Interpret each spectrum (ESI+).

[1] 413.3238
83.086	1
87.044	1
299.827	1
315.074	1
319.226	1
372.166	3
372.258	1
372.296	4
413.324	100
Fragments with one fitting formula: 87.044 C4H7O2+, 83.086 C6H11+. No formula scored well. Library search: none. RT = 344 s

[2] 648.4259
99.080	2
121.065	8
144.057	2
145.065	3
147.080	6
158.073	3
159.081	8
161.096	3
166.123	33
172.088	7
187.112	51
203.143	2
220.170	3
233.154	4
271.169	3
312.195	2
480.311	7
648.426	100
Tentative composition C40H58NO6+. RT = 347 s.
Fragment ions: 99.080 C6H11O+ | 121.065 C8H9O+ | 145.065 C10H9O+ | 147.080 C10H11O+ | 159.081 C11H11O+ | 161.096 C11H13O+ | 166.123 C10H16NO+ | 172.088 C12H12O+• | 187.112 C13H15O+ | 220.170 C14H22NO+ | 233.154 C15H21O2+ | 271.169 C18H23O2+ | 312.195 C20H26NO2+ | 480.311 C30H42NO4+ | 648.426 precursor

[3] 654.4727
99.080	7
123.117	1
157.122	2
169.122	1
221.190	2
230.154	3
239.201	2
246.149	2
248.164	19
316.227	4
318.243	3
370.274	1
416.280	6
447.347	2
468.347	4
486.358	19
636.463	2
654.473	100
Formula candidates: C40H64NO6+ (score 0.90, explains 100%). Under C40H64NO6+: peaks explained: 636.463 C40H62NO5+, 486.358 C30H48NO4+, 468.347 C30H46NO3+, 447.347 C28H47O4+, 416.280 C25H38NO4+, 370.274 C24H36NO2+, 318.243 C20H32NO2+, 316.227 C20H30NO2+, 248.164 C15H22NO2+, 246.149 C15H20NO2+, 239.201 C15H27O2+, 230.154 C15H20NO+, 221.190 C15H25O+, 169.122 C10H17O2+, 157.122 C9H17O2+, 123.117 C9H15+, 99.080 C6H11O+. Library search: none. RT = 359 s

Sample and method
Species: Methylobacter tundripaludum
Acquired on: Q-Exactive
Study design: Non-targeted MS/MS screening of natural products from the methanotroph Methylobacter tundripaludum. Wild type, a knockout mutant and 15N-labelled cultures were analysed, along with chromatographic fractions for structure elucidation.
Preparation in this study: Q-Exactive LC-MS/MS with collision energy 15 or stepped; HPLC fractions of extract re-analysed.
Method: stepped collision energy
Dataset: Methylobacter Natural Product Discovery
Keywords: Natural Products, Mass spectrometry, MS/MS, Discovery
MassIVE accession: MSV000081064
